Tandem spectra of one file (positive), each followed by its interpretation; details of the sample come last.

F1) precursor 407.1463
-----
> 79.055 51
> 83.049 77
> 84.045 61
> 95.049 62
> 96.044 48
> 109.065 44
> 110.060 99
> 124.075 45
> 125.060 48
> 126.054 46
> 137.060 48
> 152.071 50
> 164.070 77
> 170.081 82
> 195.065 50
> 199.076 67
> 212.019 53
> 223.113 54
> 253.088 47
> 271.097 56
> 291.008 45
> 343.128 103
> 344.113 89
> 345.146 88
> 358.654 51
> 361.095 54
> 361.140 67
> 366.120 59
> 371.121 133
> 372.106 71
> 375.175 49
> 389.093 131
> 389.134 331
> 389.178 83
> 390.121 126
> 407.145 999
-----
Ion formula probably C20H19N6O4+. Retention time: 2.0 min.
Assigned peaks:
  79.055 C6H7+
  83.049 C5H7O+
  84.045 C4H6NO+
  95.049 C6H7O+
  96.044 C5H6NO+
  109.065 C7H9O+
  110.060 C6H8NO+
  124.075 C7H10NO+
  125.060 C7H9O2+
  137.060 C8H9O2+
  152.071 C8H10NO2+
  164.070 C9H10NO2+
  170.081 C8H12NO3+
  195.065 C10H11O4+
  199.076 C13H11O2+
  343.128 C16H17N5O4+•
  344.113 C19H14N5O2+ loss of CH5NO2
  345.146 C19H17N6O+ loss of CH2O3
  361.095 C19H13N4O4+ loss of CH6N2
  361.140 C19H17N6O2+ loss of CH2O2
  366.120 C18H16N5O4+ loss of C2H3N
  389.134 C20H17N6O3+ loss of H2O
  390.121 C20H16N5O4+ loss of NH3
  407.145 precursor

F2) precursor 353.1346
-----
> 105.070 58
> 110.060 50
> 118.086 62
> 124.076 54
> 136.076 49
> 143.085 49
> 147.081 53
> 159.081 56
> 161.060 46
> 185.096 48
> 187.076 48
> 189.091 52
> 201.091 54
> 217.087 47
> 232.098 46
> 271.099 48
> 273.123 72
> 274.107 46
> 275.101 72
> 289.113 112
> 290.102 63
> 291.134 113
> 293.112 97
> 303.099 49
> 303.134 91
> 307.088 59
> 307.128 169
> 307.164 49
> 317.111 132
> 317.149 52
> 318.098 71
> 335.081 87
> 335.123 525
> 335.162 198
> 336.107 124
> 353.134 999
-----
Composition C16H21N2O7+; not identified further. A better scan would help confirm this. Retention time: 2.0 min.
Assigned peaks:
  105.070 C8H9+
  110.060 C6H8NO+
  118.086 C5H12NO2+
  124.076 C7H10NO+
  136.076 C8H10NO+
  143.085 C11H11+
  147.081 C10H11O+
  159.081 C11H11O+
  161.060 C10H9O2+
  185.096 C13H13O+
  187.076 C12H11O2+
  189.091 C12H13O2+
  201.091 C13H13O2+
  217.087 C13H13O3+
  232.098 C13H14NO3+
  273.123 C15H17N2O3+ loss of CH4O4
  274.107 C15H16NO4+ loss of CH5NO3
  275.101 C11H17NO7+•
  290.102 C15H16NO5+ loss of CH5NO2
  291.134 C15H19N2O4+ loss of CH2O3
  293.112 C14H17N2O5+ loss of C2H4O2
  307.128 C15H19N2O5+ loss of CH2O2
  318.098 C16H16NO6+ loss of H2O + NH3
  335.123 C16H19N2O6+ loss of H2O
  336.107 C16H18NO7+ loss of NH3
  353.134 precursor

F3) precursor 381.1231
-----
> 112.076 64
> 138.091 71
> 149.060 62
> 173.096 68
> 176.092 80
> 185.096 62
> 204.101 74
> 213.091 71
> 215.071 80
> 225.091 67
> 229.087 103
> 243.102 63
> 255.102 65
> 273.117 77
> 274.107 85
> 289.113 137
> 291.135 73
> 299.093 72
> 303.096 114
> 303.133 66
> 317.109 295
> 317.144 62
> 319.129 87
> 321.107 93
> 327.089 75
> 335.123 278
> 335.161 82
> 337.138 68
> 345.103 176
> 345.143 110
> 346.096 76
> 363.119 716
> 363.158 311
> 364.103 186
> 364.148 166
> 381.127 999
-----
Precursor loses 2 H2O to 345.103. Small ions: 112.076 C6H10NO+. Retention time: 2.0 min.

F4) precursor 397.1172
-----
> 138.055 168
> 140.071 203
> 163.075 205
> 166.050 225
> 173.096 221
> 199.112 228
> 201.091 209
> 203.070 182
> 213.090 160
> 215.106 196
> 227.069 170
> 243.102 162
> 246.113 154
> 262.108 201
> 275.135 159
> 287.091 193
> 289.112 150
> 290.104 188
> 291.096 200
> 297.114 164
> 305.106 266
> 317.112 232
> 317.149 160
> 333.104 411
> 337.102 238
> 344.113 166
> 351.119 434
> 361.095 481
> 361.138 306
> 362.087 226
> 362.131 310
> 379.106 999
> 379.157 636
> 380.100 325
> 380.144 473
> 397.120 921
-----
Precursor loses H2O to 379.106, 2 H2O to 361.095. Small ions: 140.071 C7H10NO2+, 138.055 C7H8NO2+. Retention time: 2.0 min.

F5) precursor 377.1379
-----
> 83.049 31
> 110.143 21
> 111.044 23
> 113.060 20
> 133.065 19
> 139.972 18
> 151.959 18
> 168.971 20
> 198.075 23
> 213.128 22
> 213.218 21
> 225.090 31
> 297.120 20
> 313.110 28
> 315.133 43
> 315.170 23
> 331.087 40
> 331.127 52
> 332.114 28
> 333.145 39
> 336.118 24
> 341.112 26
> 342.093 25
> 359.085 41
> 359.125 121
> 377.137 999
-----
Small ions: 113.060 C6H9O2+, 111.044 C6H7O2+. Retention time: 2.1 min.

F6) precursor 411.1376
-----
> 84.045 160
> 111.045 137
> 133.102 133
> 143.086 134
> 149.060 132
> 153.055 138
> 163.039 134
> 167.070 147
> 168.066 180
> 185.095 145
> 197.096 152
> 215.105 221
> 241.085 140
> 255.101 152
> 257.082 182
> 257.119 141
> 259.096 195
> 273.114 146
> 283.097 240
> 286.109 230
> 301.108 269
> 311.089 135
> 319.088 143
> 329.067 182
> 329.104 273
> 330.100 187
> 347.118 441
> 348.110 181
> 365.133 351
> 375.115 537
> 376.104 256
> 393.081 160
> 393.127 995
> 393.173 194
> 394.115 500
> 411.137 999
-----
Ion formula probably C18H23N2O9+. A better scan would help confirm this. Retention time: 2.1 min.
Assigned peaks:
  84.045 C4H6NO+
  111.045 C6H7O2+
  133.102 C10H13+
  143.086 C11H11+
  149.060 C9H9O2+
  153.055 C8H9O3+
  163.039 C9H7O3+
  167.070 C9H11O3+
  168.066 C8H10NO3+
  197.096 C14H13O+
  241.085 C15H13O3+
  255.101 C16H15O3+
  257.082 C15H13O4+
  259.096 C15H15O4+
  283.097 C17H15O4+
  286.109 C16H16NO4+
  301.108 C17H17O5+
  311.089 C13H15N2O7+
  329.067 C17H13O7+ loss of CH10N2O2
  365.133 C17H21N2O7+ loss of CH2O2
  376.104 C18H18NO8+ loss of H2O + NH3
  393.127 C18H21N2O8+ loss of H2O
  394.115 C18H20NO9+ loss of NH3
  411.137 precursor

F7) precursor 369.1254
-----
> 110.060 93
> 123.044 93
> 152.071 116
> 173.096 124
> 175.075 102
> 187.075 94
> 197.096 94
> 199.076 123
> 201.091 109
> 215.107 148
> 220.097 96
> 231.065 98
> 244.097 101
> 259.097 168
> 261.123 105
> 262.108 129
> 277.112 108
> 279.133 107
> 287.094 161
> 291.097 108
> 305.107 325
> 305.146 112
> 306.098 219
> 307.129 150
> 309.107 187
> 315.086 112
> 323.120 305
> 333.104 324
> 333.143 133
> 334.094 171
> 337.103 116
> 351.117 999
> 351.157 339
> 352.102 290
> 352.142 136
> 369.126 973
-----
Reads as metal adduct ion. Retention time: 2.1 min.

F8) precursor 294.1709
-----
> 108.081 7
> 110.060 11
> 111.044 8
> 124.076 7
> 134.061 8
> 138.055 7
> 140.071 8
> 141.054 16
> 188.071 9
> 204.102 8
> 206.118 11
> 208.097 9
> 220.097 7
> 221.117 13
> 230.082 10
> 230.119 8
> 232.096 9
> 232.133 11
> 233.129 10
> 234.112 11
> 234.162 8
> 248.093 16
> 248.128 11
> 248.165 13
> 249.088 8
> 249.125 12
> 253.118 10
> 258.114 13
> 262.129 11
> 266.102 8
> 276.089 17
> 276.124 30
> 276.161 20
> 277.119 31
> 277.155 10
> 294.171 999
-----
Ion formula probably C16H24NO4+. A better scan would help confirm this. Retention time: 2.1 min.

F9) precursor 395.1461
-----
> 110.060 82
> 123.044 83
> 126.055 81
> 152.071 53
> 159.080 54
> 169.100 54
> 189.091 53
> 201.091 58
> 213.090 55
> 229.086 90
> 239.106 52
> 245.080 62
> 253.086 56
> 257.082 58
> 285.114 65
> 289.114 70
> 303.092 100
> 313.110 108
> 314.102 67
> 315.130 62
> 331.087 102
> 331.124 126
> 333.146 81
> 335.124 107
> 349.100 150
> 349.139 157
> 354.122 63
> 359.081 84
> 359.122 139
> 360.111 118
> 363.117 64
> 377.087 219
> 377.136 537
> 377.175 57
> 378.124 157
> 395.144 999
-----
Ion formula probably C18H23N2O8+. A better scan would help confirm this. Retention time: 2.1 min.
Assigned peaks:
  110.060 C6H8NO+
  123.044 C7H7O2+
  126.055 C6H8NO2+
  152.071 C8H10NO2+
  159.080 C11H11O+
  189.091 C12H13O2+
  201.091 C13H13O2+
  229.086 C14H13O3+
  239.106 C16H15O2+
  245.080 C14H13O4+
  253.086 C16H13O3+
  289.114 C12H19NO7+•
  314.102 C17H16NO5+ loss of CH7NO3
  315.130 C14H21NO7+•
  333.146 C17H21N2O5+ loss of CH2O3
  335.124 C16H19N2O6+ loss of C2H4O2
  349.139 C17H21N2O6+ loss of CH2O2
  359.122 C18H19N2O6+ loss of 2 H2O
  377.136 C18H21N2O7+ loss of H2O
  395.144 precursor

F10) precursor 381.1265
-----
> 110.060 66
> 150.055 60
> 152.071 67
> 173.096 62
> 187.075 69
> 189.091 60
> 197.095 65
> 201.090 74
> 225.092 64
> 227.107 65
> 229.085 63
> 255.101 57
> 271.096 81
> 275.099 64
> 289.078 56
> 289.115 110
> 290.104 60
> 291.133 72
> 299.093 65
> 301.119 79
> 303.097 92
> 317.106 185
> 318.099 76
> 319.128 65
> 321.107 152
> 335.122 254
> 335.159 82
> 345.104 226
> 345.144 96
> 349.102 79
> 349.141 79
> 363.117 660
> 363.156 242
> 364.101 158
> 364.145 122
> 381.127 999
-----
Precursor loses NH3 to 364.101, H2O to 363.117, 2 H2O to 345.104, CH2O2 to 335.122. Small ions: 152.071 C8H10NO2+. Retention time: 2.1 min.

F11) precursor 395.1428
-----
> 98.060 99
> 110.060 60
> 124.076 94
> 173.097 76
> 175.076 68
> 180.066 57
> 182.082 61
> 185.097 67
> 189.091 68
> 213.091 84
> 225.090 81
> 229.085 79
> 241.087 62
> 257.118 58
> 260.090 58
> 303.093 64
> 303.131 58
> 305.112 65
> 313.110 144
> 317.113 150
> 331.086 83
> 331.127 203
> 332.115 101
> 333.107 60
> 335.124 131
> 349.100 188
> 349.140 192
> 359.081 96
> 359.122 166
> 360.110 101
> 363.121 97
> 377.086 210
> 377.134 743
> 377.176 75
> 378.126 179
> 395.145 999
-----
Ion formula probably C18H23N2O8+. A better scan would help confirm this. Retention time: 2.1 min.
Assigned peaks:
  98.060 C5H8NO+
  110.060 C6H8NO+
  124.076 C7H10NO+
  173.097 C12H13O+
  175.076 C11H11O2+
  180.066 C9H10NO3+
  182.082 C9H12NO3+
  185.097 C13H13O+
  189.091 C12H13O2+
  213.091 C14H13O2+
  225.090 C15H13O2+
  229.085 C14H13O3+
  241.087 C15H13O3+
  257.118 C16H17O3+
  305.112 C15H17N2O5+ loss of C3H6O3
  317.113 C16H17N2O5+ loss of C2H6O3
  331.127 C14H21NO8+•
  333.107 C16H17N2O6+ loss of C2H6O2
  335.124 C16H19N2O6+ loss of C2H4O2
  349.140 C17H21N2O6+ loss of CH2O2
  359.122 C18H19N2O6+ loss of 2 H2O
  363.121 C17H19N2O7+ loss of CH4O
  377.134 C18H21N2O7+ loss of H2O
  395.145 precursor

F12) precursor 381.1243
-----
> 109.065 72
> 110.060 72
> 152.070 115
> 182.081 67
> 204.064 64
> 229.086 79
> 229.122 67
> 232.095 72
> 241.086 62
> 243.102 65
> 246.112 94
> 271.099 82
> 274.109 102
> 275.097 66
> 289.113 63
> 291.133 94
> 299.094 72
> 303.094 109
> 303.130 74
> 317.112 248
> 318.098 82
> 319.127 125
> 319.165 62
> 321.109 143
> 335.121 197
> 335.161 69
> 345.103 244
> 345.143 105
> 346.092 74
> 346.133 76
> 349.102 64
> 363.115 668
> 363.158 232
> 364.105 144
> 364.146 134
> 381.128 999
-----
Precursor loses H2O to 363.115, 2 H2O to 345.103. Tentative formulas, best first: C18H19F2N2O5+ 0.80. The first would be C18H18F2N2O5 as [M+H]+. Assuming C18H19F2N2O5+: assigned ions: 363.115 C18H17F2N2O4+, 345.103 C18H15F2N2O3+, 335.121 C17H17F2N2O3+, 317.112 C16H17N2O5+, 303.130 C17H17F2N2O+, 303.094 C16H13F2N2O2+, 291.133 C15H19N2O4+, 289.113 C16H15F2N2O+, 271.099 C13H16FO5+, 246.112 C14H16NO3+, 229.122 C15H17O2+, 229.086 C14H13O3+, 182.081 C9H12NO3+, 152.070 C8H10NO2+, 110.060 C6H8NO+, 109.065 C7H9O+. Retention time: 2.1 min.

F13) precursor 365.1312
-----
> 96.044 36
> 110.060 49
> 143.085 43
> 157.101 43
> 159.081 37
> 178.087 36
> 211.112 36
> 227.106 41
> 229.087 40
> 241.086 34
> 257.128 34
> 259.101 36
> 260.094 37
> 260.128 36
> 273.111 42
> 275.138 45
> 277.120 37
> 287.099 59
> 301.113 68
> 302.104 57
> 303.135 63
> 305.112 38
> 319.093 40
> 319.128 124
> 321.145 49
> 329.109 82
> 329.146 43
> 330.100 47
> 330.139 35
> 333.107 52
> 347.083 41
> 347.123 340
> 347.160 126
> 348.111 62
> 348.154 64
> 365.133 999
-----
Ion formula probably C15H22N2NaO7+. Another ion of the same compound would help confirm this. Retention time: 2.1 min.
Assigned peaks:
  96.044 C5H6NO+
  110.060 C6H8NO+
  143.085 C11H11+
  157.101 C12H13+
  159.081 C11H11O+
  178.087 C10H12NO2+
  229.087 C14H13O3+
  273.111 C14H18NaO4+ loss of CH4N2O3
  287.099 C13H16N2NaO4+ loss of C2H6O3
  319.128 C14H20N2NaO5+ loss of CH2O2
  333.107 C14H18N2NaO6+ loss of CH4O
  347.123 C15H20N2NaO6+ loss of H2O
  365.133 precursor

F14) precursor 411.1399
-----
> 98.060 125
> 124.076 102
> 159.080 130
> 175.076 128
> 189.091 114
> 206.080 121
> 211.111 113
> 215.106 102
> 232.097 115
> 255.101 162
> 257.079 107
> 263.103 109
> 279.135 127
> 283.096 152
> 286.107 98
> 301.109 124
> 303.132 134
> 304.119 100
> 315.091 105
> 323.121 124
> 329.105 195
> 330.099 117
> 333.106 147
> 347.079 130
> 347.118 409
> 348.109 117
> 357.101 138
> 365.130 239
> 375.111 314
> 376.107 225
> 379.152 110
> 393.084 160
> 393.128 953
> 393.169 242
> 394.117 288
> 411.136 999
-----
Precursor loses H2O to 393.128. Retention time: 2.1 min.

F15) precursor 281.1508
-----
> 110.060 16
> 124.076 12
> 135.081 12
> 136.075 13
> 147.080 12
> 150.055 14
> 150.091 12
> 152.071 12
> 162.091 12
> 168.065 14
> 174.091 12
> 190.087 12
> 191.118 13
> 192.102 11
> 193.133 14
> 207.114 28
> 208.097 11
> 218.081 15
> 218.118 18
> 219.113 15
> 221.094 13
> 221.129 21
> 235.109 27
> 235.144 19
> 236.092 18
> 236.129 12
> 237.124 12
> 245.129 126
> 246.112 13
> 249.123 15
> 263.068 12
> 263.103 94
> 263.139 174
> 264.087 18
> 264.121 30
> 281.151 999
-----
Ion formula probably C14H21N2O4+. A better scan would help confirm this. Retention time: 2.1 min.
Assigned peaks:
  110.060 C6H8NO+
  124.076 C7H10NO+
  135.081 C9H11O+
  136.075 C8H10NO+
  147.080 C10H11O+
  150.055 C8H8NO2+
  150.091 C9H12NO+
  152.071 C8H10NO2+
  162.091 C10H12NO+
  168.065 C8H10NO3+
  174.091 C11H12NO+
  190.087 C11H12NO2+ loss of C3H9NO2
  191.118 C11H15N2O+ loss of C3H6O3
  192.102 C11H14NO2+ loss of C3H7NO2
  193.133 C11H17N2O+ loss of C3H4O3
  208.097 C11H14NO3+ loss of C3H7NO
  218.081 C12H12NO3+ loss of C2H9NO
  218.118 C13H16NO2+ loss of CH5NO2
  219.113 C12H15N2O2+ loss of C2H6O2
  221.129 C12H17N2O2+ loss of C2H4O2
  235.109 C12H15N2O3+ loss of C2H6O
  235.144 C13H19N2O2+ loss of CH2O2
  236.092 C12H14NO4+ loss of C2H7N
  236.129 C13H18NO3+ loss of CH3NO
  237.124 C12H17N2O3+ loss of C2H4O
  245.129 C14H17N2O2+ loss of 2 H2O
  246.112 C14H16NO3+ loss of H2O + NH3
  249.123 C13H17N2O3+ loss of CH4O
  263.139 C14H19N2O3+ loss of H2O
  281.151 precursor

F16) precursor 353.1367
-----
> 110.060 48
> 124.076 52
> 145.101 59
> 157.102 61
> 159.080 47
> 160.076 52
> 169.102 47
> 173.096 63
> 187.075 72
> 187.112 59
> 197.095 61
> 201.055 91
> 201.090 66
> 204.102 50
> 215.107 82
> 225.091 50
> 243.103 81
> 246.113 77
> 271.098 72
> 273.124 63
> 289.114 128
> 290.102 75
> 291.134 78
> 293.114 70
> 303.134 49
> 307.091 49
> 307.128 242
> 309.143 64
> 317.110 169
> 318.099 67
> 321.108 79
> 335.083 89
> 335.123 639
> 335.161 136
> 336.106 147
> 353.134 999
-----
Ion formula probably C16H21N2O7+. Retention time: 2.1 min.
Assigned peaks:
  110.060 C6H8NO+
  124.076 C7H10NO+
  145.101 C11H13+
  157.102 C12H13+
  159.080 C11H11O+
  160.076 C10H10NO+
  169.102 C13H13+
  173.096 C12H13O+
  187.075 C12H11O2+
  187.112 C13H15O+
  197.095 C14H13O+
  201.055 C12H9O3+
  201.090 C13H13O2+
  204.102 C12H14NO2+
  215.107 C14H15O2+
  225.091 C15H13O2+
  243.103 C15H15O3+
  246.113 C14H16NO3+
  273.124 C15H17N2O3+ loss of CH4O4
  290.102 C15H16NO5+ loss of CH5NO2
  291.134 C15H19N2O4+ loss of CH2O3
  293.114 C14H17N2O5+ loss of C2H4O2
  307.128 C15H19N2O5+ loss of CH2O2
  309.143 C15H21N2O5+ loss of CO2
  321.108 C15H17N2O6+ loss of CH4O
  335.123 C16H19N2O6+ loss of H2O
  336.106 C16H18NO7+ loss of NH3
  353.134 precursor

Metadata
Source given for the study: environmental samples
MS platform: Q Exactive
Extract: solid phase extraction (PPL), methanol
Method: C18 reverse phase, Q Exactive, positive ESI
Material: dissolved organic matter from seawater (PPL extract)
Project: Lab ETNP 2017 and 2018
MassIVE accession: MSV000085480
